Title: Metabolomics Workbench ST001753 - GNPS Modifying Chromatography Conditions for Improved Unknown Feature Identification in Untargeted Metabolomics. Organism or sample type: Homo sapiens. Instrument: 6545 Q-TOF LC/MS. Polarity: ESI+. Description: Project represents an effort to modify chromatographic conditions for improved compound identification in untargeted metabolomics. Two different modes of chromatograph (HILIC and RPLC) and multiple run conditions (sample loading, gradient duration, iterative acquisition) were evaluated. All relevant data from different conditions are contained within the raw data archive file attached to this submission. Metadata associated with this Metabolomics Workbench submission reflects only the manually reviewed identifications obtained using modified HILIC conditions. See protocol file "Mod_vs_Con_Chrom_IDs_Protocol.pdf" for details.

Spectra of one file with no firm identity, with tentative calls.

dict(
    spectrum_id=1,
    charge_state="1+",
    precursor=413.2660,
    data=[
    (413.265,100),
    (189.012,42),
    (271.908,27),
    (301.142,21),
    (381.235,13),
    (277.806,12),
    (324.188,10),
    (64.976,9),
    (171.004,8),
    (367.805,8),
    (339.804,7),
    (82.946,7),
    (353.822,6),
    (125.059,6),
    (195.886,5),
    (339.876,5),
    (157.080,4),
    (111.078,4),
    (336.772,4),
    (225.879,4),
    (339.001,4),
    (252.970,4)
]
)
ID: Best ion formula, uncertain: C24H38NaO4+.

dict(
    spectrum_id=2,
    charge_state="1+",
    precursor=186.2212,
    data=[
    (186.221,100,"C12H28N+ precursor"),
    (130.157,44),
    (57.070,38,"C4H9+"),
    (74.097,21,"C4H12N+"),
    (41.039,13,"C3H5+"),
    (128.142,5),
    (44.049,3,"C2H6N+"),
    (60.938,2),
    (92.967,2),
    (73.037,2),
    (58.941,1),
    (97.944,1),
    (86.096,1),
    (157.889,1),
    (144.177,1),
    (72.081,1)
]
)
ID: Best ion formula, uncertain: C12H28N+. This spectrum alone may not be enough to confirm it. Estimated probability 0.83.

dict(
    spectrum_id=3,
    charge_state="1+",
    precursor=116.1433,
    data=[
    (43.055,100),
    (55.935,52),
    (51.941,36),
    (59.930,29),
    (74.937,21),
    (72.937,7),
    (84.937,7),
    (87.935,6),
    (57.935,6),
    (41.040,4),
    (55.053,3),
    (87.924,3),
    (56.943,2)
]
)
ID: The ion is C7H18N+. Much of the strong signal is not assigned to this ion.
